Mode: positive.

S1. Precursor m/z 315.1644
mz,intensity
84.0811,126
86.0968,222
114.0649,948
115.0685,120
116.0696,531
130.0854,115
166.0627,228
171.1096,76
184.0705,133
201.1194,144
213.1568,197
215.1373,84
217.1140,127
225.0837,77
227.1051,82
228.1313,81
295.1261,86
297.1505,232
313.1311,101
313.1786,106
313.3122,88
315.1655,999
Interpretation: By mass alone: 116.0696 C5H10NO2+, 114.0649 C4H8N3O+, 86.0968 C5H12N+, 84.0811 C5H10N+. Candidate ion formulas, none certain: C13H23N4O5+, score 0.31. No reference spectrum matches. It comes off at 1.7 min.

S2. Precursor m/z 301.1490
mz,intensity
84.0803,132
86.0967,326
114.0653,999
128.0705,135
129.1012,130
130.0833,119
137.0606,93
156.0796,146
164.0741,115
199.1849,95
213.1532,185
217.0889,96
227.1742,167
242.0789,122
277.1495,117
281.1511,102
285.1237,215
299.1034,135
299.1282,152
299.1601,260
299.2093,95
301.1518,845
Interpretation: By mass alone: 156.0796 C11H10N+, 128.0705 C6H10NO2+, 86.0967 C5H12N+, 84.0803 C5H10N+. Possible markers: 86.0967 (leucine or isoleucine immonium). Formula: undetermined. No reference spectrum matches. It comes off at 1.9 min.

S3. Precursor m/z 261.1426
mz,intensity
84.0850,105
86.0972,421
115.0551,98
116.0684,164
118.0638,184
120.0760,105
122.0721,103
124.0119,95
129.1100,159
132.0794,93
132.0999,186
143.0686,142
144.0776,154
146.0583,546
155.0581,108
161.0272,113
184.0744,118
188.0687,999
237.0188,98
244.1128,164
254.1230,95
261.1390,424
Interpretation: Neutral losses: C5H7NO3 to 132.0999. The ion is C11H21N2O5+. This scan alone may not settle the call. It comes off at 1.9 min.

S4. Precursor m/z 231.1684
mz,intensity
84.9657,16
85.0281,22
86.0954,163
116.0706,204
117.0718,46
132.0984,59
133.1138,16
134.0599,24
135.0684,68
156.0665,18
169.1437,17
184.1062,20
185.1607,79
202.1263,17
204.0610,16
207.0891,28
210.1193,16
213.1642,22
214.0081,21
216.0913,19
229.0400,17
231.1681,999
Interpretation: Ion C11H23N2O3+, likely [M+H]+ of C11H22N2O3; structure open. Likely class: Carboxylic acids and derivatives. It comes off at 1.8 min.

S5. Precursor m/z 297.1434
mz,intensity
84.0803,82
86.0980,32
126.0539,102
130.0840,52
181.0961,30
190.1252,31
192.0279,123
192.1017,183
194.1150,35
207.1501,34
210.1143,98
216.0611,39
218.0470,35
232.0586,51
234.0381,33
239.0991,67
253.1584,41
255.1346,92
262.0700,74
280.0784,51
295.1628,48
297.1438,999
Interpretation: Fragments: 194.1150 C11H16NO2+, 192.1017 C11H14NO2+, 181.0961 C9H13N2O2+, 126.0539 C6H8NO2+, 84.0803 C5H10N+. Tentative composition C14H21N2O5+. It comes off at 1.8 min.

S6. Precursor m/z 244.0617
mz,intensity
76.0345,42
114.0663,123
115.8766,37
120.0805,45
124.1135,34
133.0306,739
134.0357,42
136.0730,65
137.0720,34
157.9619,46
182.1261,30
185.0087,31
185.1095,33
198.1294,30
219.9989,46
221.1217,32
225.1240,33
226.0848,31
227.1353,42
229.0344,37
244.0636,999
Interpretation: By mass alone: 120.0805 C8H10N+. Candidate ion formulas, none certain: C10H14NO4S+, score 0.13. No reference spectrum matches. It comes off at 1.9 min.

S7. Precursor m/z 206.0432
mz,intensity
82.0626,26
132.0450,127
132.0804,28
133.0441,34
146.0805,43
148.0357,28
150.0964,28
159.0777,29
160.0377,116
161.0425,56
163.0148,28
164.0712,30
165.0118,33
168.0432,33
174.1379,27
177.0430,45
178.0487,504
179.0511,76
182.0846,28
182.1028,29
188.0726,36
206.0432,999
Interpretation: Neutral losses: CO to 178.0487, CH2O2 to 160.0377. Ion C10H8NO4+, likely [M+H]+ of C10H7NO4; structure open. It comes off at 1.9 min.
Structure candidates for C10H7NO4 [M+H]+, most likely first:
- xanthurenic acid, O=C(O)c1cc(O)c2cccc(O)c2n1: 29%
- 6-hydroxykynurenic acid, O=C(O)c1cc(=O)c2cc(O)ccc2[nH]1: 5%
- something else: 66%

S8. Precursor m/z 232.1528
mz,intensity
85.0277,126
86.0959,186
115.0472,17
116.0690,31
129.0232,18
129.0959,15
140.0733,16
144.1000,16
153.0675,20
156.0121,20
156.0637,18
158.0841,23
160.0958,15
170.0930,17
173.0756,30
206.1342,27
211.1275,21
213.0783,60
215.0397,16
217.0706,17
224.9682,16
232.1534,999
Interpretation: Neutral losses: C6H10O4 to 86.0959. Main product ions: 144.1000 C7H14NO2+, 116.0690 C5H10NO2+, 86.0959 C5H12N+, 85.0277 C4H5O2+. Tentative composition C11H22NO4+. It comes off at 1.7 min.

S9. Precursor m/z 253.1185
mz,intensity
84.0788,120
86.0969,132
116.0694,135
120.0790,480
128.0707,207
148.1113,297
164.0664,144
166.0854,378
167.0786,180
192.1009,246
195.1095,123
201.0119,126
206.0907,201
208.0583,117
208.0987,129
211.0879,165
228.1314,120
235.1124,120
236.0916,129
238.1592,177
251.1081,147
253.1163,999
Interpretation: Neutral losses: NH3 to 236.0916. Tentative composition C12H17N2O4+. This scan alone may not settle the call. It comes off at 1.8 min.

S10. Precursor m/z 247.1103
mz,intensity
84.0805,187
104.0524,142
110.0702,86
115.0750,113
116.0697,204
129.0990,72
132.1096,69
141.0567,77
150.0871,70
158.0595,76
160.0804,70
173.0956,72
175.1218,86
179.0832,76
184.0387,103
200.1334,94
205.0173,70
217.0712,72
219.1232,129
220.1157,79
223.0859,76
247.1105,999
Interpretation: The ion is C10H19N2O3S+. This scan alone may not settle the call. It comes off at 1.7 min.

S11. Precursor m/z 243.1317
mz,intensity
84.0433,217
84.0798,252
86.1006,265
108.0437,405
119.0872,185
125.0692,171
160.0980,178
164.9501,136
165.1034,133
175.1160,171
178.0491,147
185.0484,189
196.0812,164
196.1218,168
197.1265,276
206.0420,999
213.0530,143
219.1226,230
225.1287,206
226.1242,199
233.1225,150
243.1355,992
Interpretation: Neutral losses: CH2O2 to 197.1265. By mass alone: 84.0798 C5H10N+, 84.0433 C4H6NO+. Possible markers: 84.0798 (lysine or pipecolate immonium), 84.0433 (glutamate or glutamine fragment). Formula: undetermined. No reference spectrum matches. It comes off at 1.7 min.

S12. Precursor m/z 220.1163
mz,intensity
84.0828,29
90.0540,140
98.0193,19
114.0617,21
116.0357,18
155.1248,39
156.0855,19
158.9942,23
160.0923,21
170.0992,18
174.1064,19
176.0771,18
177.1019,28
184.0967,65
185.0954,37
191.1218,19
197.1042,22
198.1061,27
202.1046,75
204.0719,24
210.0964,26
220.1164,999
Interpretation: Neutral losses: H2O to 202.1046. The ion is C9H18NO5+. It comes off at 1.7 min.

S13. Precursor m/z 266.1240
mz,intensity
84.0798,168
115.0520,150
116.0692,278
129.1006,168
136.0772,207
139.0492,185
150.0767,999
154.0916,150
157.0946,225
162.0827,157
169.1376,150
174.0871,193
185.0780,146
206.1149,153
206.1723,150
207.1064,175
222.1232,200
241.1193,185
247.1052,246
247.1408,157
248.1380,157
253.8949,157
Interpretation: By mass alone: 116.0692 C5H10NO2+, 84.0798 C5H10N+. Possible markers: 84.0798 (lysine or pipecolate immonium). Formula: undetermined. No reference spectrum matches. It comes off at 1.7 min.

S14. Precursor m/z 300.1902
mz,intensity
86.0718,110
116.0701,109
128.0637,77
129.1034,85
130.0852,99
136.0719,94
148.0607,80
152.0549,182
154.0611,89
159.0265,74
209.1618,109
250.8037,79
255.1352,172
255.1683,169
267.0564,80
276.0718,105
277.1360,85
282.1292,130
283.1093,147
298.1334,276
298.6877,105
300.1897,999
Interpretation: Neutral losses: CH3NO to 255.1683. The ion is C14H26N3O4+. This scan alone may not settle the call. It comes off at 1.7 min.

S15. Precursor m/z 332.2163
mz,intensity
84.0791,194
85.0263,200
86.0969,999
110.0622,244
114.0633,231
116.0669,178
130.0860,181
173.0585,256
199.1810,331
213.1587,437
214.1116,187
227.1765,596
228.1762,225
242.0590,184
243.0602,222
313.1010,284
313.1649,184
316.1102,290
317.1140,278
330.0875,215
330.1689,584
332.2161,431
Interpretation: Tentative composition C15H30N3O5+. This scan alone may not settle the call. It comes off at 1.9 min.

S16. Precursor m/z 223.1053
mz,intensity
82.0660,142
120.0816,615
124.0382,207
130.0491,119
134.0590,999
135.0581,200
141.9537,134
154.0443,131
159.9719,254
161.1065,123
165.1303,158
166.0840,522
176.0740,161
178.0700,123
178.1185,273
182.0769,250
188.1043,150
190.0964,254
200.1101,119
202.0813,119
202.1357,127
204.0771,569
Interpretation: The ion is C11H15N2O3+. This scan alone may not settle the call. It comes off at 1.8 min.

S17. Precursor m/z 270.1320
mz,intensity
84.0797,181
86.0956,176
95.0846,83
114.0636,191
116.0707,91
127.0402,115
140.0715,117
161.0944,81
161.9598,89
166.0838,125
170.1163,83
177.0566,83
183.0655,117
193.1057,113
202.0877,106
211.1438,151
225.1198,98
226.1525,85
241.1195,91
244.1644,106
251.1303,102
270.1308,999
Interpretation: Tentative composition C13H20NO5+. This scan alone may not settle the call. It comes off at 1.9 min.

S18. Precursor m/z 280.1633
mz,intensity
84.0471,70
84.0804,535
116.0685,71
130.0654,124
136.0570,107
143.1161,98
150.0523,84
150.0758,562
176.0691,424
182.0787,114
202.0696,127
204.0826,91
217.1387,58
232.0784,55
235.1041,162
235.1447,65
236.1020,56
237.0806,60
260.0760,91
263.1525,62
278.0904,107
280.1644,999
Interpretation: Neutral losses: C2H7N to 235.1041. Tentative composition C14H22N3O3+. This scan alone may not settle the call. It comes off at 1.7 min.

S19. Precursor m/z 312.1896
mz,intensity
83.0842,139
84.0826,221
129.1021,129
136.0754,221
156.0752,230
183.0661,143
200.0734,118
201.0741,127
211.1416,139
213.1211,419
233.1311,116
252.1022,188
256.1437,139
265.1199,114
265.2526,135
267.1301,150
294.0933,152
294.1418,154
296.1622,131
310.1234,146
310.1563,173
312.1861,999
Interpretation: Neutral losses: C2H7N to 267.1301. By mass alone: 136.0754 C8H10NO+, 129.1021 C6H13N2O+, 83.0842 C6H11+. Possible markers: 136.0754 (tyrosine immonium). Formula: undetermined. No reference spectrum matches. It comes off at 1.8 min.

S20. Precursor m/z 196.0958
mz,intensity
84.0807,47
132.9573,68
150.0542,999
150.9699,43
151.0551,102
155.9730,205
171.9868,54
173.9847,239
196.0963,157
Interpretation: Neutral losses: C2H6O to 150.0542. Ion C10H14NO3+, likely [M+H]+ of C10H13NO3; structure open. This scan alone may not settle the call. It comes off at 1.7 min.

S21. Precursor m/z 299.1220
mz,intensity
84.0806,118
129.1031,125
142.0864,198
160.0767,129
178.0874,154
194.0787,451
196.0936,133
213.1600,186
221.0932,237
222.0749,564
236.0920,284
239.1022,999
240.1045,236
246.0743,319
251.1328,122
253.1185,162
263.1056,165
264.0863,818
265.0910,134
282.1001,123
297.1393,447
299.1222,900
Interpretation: Tentative composition C13H19N2O6+. This scan alone may not settle the call. It comes off at 1.9 min.

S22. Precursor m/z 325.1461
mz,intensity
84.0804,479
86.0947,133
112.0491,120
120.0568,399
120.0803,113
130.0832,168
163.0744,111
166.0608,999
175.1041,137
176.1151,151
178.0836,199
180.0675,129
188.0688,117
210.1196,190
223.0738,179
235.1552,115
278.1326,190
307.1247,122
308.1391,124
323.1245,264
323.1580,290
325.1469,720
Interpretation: By mass alone: 120.0803 C8H10N+, 112.0491 C4H6N3O+, 86.0947 C5H12N+, 84.0804 C5H10N+. Possible markers: 84.0804 (lysine or pipecolate immonium). Formula: undetermined. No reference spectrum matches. It comes off at 1.9 min.

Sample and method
Source: Mus musculus
Acquired on: maXis
Method: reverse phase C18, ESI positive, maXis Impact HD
Time: 6 months
Extract: ethanol-water (9:1)
Antibiotics: none
Treatment: normal chow diet
Genotype: wild type
Material: feces
Strain: C57Bl/6
Data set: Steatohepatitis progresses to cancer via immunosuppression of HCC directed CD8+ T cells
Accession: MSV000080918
